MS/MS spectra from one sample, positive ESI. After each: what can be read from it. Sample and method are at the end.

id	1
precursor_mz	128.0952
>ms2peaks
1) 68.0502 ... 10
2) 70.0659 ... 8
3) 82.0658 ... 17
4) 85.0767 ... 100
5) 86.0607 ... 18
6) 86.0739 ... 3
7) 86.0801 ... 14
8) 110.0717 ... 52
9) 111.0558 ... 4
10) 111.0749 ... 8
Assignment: Low-mass fragments fit 86.0607 C4H8NO+, 85.0767 C4H9N2+, 82.0658 C5H8N+, 70.0659 C4H8N+, 68.0502 C4H6N+. The spectrum may be mixed. It comes off at 16.7 min. Collision energy 35.

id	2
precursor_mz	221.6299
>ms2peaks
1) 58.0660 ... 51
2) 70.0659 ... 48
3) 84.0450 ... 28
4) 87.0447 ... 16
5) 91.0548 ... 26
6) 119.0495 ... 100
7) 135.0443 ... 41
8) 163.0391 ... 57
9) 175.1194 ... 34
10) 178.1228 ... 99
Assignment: No confident match or formula. It comes off at 16.5 min. Collision energy 35.

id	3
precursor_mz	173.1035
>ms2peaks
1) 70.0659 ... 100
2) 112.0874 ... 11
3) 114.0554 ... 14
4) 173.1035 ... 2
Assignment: Likely formula C6H12N4O2 ([M+H]+, ion C6H13N4O2+). Estimated probability 0.83. It comes off at 16.6 min. Collision energy 35.

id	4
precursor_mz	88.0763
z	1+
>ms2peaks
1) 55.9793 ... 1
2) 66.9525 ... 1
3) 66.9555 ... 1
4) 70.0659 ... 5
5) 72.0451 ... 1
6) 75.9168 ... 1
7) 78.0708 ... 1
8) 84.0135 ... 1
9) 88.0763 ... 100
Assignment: Mass differences fit H2O to 70.0659. Low-mass fragments fit 72.0451 C3H6NO+, 70.0659 C4H8N+. Commonly read as 70.0659 (proline immonium), though other structures fit. It comes off at 17.1 min. Collision energy 35.

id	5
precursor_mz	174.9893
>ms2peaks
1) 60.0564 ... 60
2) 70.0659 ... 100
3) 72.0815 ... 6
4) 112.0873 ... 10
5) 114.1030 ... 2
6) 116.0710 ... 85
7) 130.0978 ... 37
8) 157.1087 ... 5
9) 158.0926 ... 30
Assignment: Unknown. The spectrum may be mixed. It comes off at 16.7 min. Collision energy 35.

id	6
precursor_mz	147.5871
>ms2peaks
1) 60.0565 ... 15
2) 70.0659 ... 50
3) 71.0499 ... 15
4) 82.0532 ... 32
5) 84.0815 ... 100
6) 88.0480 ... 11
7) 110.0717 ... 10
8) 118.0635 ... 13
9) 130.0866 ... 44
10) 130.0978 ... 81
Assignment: No annotation. The spectrum may be mixed. It comes off at 16.6 min. Collision energy 35.

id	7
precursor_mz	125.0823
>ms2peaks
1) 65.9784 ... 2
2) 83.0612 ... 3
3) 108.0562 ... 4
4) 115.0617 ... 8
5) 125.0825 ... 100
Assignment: Mass differences fit NH3 to 108.0562. Likely formula C5H8N4 ([M+H]+, ion C5H9N4+). It comes off at 16.7 min. Collision energy 35.

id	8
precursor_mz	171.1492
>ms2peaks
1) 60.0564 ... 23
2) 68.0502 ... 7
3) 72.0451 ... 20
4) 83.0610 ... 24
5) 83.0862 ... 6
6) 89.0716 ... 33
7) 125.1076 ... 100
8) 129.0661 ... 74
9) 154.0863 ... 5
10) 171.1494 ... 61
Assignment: Mass differences fit C2H6O to 125.1076. Tentatively 3-Cyclohexyl-1,1-dimethylurea, CN(C)C(=O)NC1CCCCC1 (C9H18N2O, [M+H]+). Estimated probability 0.65. The spectrum may be mixed. It comes off at 16.7 min. Collision energy 35.
Chance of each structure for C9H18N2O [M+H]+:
  3-Cyclohexyl-1,1-dimethylurea, CN(C)C(=O)NC1CCCCC1: 0.65
  not listed: 0.35

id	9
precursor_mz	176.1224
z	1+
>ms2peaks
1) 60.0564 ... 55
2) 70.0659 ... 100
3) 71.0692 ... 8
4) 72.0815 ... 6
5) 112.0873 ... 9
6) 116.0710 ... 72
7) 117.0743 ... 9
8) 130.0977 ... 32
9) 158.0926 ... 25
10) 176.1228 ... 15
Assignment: Tentatively Arginine, NC(N)=NCCCC(N)C(=O)O (C6H14N4O2, [M+H]+). Likely class: Carboxylic acids and derivatives. The selected precursor is its M+1 isotope peak. Estimated probability 0.65. It comes off at 16.5 min. Collision energy 35.

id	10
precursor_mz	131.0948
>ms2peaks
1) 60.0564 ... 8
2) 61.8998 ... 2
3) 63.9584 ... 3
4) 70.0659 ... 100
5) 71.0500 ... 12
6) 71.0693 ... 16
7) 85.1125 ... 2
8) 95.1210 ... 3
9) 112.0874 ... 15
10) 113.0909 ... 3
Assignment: Low-mass fragments fit 70.0659 C4H8N+. Commonly read as 70.0659 (proline immonium), though other structures fit. The spectrum may be mixed. It comes off at 16.6 min. Collision energy 35.

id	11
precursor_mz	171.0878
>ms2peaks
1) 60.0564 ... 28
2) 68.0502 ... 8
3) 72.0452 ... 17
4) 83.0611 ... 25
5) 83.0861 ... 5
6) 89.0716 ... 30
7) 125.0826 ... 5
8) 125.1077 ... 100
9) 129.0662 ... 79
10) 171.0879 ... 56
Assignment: Tentative composition C6H11N4O2+. Estimated probability 0.83. The spectrum may be mixed. It comes off at 16.6 min. Collision energy 35.

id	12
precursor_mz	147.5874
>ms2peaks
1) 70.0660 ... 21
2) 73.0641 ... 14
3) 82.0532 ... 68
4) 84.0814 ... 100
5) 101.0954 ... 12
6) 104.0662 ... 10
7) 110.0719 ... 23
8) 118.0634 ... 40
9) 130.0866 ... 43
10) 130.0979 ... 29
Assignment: Unknown. The spectrum may be mixed. It comes off at 16.9 min. Collision energy 35.

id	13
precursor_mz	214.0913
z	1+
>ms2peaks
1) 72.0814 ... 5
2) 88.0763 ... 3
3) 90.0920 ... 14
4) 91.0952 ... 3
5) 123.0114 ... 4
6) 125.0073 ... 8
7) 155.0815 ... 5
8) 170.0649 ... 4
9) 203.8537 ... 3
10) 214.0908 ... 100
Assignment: Tentative composition C7H18NO4S+. The selected precursor is its M+2 isotope peak. It comes off at 16.6 min. Collision energy 35.

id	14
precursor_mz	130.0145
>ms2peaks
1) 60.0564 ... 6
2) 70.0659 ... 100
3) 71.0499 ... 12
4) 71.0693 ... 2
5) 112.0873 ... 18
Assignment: Not annotated. The spectrum may be mixed. It comes off at 16.6 min. Collision energy 35.

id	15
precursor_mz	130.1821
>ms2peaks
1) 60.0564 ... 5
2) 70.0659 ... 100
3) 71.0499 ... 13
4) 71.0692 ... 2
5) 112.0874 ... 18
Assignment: Not annotated. The spectrum may be mixed. It comes off at 16.5 min. Collision energy 35.

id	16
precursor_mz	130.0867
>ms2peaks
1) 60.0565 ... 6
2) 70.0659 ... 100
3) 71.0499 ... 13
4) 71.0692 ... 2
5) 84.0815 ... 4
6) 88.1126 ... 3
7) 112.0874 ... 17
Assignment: Mass differences fit C2H4O2 to 70.0659. Likely formula C6H11NO2 ([M+H]+, ion C6H12NO2+). Estimated probability 0.85. The spectrum may be mixed. It comes off at 17.0 min. Collision energy 35.

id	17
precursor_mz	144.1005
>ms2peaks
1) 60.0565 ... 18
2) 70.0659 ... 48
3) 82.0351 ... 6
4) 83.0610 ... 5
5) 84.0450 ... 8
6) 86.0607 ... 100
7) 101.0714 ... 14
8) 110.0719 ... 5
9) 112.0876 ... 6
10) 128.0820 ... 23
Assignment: Low-mass fragments fit 128.0820 C5H10N3O+, 101.0714 C4H9N2O+, 86.0607 C4H8NO+, 84.0450 C4H6NO+, 70.0659 C4H8N+. Commonly read as 70.0659 (proline immonium), though other structures fit. The spectrum may be mixed. It comes off at 16.5 min. Collision energy 35.

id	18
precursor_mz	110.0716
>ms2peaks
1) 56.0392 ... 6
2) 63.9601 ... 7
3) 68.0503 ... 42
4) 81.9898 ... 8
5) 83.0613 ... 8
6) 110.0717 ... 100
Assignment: Mass differences fit HCN to 83.0613. Tentative composition C5H8N3+. Estimated probability 0.63. It comes off at 16.5 min. Collision energy 35.
Chance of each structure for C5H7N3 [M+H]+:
  2-amino-4-methylpyrimidine, Cc1ccnc(N)n1: 0.26
  not listed: 0.74

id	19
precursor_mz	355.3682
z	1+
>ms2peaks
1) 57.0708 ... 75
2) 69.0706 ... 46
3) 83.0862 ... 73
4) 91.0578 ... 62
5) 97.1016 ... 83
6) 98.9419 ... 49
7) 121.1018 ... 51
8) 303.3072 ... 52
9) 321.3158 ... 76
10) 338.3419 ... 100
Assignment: Mass differences fit NH3 to 338.3419. Ion formula C22H47N2O+; adduct and structure open. A better scan would help confirm this. Some main peaks are unassigned, so the spectrum may be mixed. It comes off at 16.8 min. Collision energy 35.

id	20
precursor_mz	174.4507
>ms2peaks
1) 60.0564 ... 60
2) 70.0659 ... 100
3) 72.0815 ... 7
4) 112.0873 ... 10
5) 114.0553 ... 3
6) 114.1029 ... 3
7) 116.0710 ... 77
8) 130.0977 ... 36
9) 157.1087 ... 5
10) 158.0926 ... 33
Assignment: Unknown. The spectrum may be mixed. It comes off at 16.6 min. Collision energy 35.

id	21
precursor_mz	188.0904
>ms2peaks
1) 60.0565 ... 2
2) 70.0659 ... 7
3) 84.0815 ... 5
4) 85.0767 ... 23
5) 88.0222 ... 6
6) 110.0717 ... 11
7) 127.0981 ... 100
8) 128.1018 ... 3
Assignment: Low-mass fragments fit 127.0981 C5H11N4+, 110.0717 C5H8N3+, 85.0767 C4H9N2+. It comes off at 16.6 min. Collision energy 35.

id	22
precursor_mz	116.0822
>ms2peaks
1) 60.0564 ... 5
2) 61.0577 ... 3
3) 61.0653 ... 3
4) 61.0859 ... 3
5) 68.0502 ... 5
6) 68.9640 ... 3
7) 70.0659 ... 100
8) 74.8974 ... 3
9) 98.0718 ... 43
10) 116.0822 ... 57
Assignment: Mass differences fit H2O to 98.0718. Likely formula C4H9N3O ([M+H]+, ion C4H10N3O+). The spectrum may be mixed. It comes off at 16.7 min. Collision energy 35.

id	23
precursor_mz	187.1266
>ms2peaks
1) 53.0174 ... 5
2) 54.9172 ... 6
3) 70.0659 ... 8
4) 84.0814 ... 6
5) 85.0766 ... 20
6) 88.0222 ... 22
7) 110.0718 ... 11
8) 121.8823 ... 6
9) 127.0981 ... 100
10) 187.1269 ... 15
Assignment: Low-mass fragments fit 85.0766 C4H9N2+, 84.0814 C5H10N+, 70.0659 C4H8N+. It comes off at 16.8 min. Collision energy 35.

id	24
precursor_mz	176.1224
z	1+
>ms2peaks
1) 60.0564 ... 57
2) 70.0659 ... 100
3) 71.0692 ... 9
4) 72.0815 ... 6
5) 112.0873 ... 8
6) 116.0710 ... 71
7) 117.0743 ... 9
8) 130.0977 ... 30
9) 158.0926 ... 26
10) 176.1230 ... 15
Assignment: Tentatively Arginine, NC(N)=NCCCC(N)C(=O)O (C6H14N4O2, [M+H]+). Likely class: Carboxylic acids and derivatives. The selected precursor is its M+1 isotope peak. Estimated probability 0.65. It comes off at 17.0 min. Collision energy 35.

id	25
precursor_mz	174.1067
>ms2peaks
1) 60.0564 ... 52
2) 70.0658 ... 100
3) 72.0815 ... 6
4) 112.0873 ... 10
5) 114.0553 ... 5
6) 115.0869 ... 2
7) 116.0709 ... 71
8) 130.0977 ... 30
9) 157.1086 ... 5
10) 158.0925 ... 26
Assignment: Likely formula C6H12N4O2 ([M+H]+, ion C6H13N4O2+). The selected precursor is its M+1 isotope peak. Estimated probability 0.73. The spectrum may be mixed. It comes off at 16.7 min. Collision energy 35.

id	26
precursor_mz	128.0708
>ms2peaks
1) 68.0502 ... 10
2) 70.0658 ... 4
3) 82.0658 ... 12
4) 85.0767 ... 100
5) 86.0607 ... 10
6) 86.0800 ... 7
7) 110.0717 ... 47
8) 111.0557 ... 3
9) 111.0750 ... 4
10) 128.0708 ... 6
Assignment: Likely formula C6H9NO2 ([M+H]+, ion C6H10NO2+). Some main peaks are unassigned, so the spectrum may be mixed. The spectrum may be mixed. It comes off at 16.6 min. Collision energy 35.

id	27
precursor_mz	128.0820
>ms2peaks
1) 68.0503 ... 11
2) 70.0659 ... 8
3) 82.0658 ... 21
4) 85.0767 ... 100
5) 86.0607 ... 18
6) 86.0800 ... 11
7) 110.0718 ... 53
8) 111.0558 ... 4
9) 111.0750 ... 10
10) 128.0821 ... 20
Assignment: Mass differences fit H2O to 110.0718, HNCO to 85.0767. Likely formula C5H9N3O ([M+H]+, ion C5H10N3O+). Estimated probability 0.75. The spectrum may be mixed. It comes off at 16.6 min. Collision energy 35.
Chance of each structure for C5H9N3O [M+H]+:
  2-amino-6-methyl-1,4-dihydropyrimidin-4-ol, CC1=CC(O)N=C(N)N1: 0.07
  3,3a,4,5,6,6a-hexahydro-1H-pyrrolo[2,3-d]imidazol-2-one, O=C1NC2CCNC2N1: 0.03
  not listed: 0.90

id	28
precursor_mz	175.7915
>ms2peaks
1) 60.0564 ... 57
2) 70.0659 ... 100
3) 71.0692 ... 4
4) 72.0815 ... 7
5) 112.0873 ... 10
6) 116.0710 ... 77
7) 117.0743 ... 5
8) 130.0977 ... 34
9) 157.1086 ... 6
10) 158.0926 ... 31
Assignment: Unknown. The spectrum may be mixed. It comes off at 16.6 min. Collision energy 35.

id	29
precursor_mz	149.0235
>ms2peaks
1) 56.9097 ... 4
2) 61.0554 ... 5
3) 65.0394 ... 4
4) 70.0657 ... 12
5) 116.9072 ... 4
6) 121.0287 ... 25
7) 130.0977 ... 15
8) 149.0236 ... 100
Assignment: Mass differences fit CO to 121.0287. Low-mass fragments fit 70.0657 C4H8N+, 65.0394 C5H5+. Commonly read as 70.0657 (proline immonium), though other structures fit. It comes off at 16.9 min. Collision energy 35.

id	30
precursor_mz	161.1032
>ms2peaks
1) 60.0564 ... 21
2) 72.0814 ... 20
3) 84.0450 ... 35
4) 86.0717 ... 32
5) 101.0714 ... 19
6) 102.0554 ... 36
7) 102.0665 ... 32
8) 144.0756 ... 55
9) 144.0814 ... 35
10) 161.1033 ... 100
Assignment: Mass differences fit C2H5NO2 to 86.0717. Low-mass fragments fit 102.0665 C3H8N3O+, 102.0554 C4H8NO2+, 101.0714 C4H9N2O+, 86.0717 C3H8N3+, 84.0450 C4H6NO+. Commonly read as 84.0450 (glutamate or glutamine fragment), though other structures fit. It comes off at 16.7 min. Collision energy 35.

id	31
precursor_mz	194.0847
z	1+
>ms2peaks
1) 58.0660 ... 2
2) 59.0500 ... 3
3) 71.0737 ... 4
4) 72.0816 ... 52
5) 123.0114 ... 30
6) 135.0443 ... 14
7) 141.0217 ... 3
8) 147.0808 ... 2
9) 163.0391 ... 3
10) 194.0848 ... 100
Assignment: [M+H-H2O]+ of C7H17NO4S; a weak lead is 3-[2-hydroxypropyl(methyl)amino]propane-1-sulfonic acid, CC(O)CN(C)CCCS(=O)(=O)O or something close to it. Estimated probability 0.50. It comes off at 17.0 min. Collision energy 35.
Chance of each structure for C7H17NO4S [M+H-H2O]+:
  3-[2-hydroxypropyl(methyl)amino]propane-1-sulfonic acid, CC(O)CN(C)CCCS(=O)(=O)O: 0.27
  C[N+](C)(CCO)CCCS(=O)(=O)[O-]: 0.03
  not listed: 0.70

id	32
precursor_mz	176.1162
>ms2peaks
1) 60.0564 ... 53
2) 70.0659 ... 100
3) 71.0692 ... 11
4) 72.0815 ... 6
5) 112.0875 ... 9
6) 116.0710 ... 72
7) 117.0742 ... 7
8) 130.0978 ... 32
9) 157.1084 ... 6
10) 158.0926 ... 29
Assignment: Low-mass fragments fit 130.0978 C5H12N3O+, 116.0710 C5H10NO2+, 112.0875 C5H10N3+, 72.0815 C4H10N+, 70.0659 C4H8N+. Commonly read as 70.0659 (proline immonium), though other structures fit. The spectrum may be mixed. It comes off at 16.6 min. Collision energy 35.

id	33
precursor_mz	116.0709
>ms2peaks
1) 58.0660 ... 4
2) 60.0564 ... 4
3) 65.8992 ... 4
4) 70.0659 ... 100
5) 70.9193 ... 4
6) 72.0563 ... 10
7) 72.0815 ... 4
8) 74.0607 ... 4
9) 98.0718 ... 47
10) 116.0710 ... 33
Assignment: Mass differences fit CH2O2 to 70.0659. Likely Proline, O=C(O)C1CCCN1 or a close isomer (C5H9NO2, [M+H]+). Likely class: Carboxylic acids and derivatives. Estimated probability 0.80. It comes off at 16.7 min. Collision energy 35.
Chance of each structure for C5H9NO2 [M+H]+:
  Proline, O=C(O)C1CCCN1: 0.46
  not listed: 0.54

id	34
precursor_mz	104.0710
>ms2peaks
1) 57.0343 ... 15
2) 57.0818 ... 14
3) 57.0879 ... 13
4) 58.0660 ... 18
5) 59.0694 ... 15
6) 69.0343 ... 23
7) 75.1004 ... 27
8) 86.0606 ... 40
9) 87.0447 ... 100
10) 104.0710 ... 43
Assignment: Mass differences fit NH3 to 87.0447, H2O to 86.0606, H2O + NH3 to 69.0343, CH2O2 to 58.0660. Likely 3-aminoisobutanoic acid, CC(CN)C(=O)O (C4H9NO2, [M+H]+). Likely class: Carboxylic acids and derivatives. A better scan would help confirm this. Estimated probability 0.81. It comes off at 16.8 min. Collision energy 35.
Chance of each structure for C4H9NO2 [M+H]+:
  3-aminoisobutanoic acid, CC(CN)C(=O)O: 0.81
  not listed: 0.19

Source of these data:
Species: Bacteroides fragilis
MS platform: Thermo Q-Exactive HF
Preparation in this study: Microbial cells quenched; polyamines Fmoc-derivatized and run on C18 LC-HRMS (positive); polar extracts (MTBE/water) run on ZIC-pHILIC, Q-Exactive HF, 24 h 13C-inulin incubation.
This injection: treatment: 13C-labelled inulin tracer; strain: ATCC 25285; material: microbial cells; method: HILIC-HRMS; time: 24 h
Title: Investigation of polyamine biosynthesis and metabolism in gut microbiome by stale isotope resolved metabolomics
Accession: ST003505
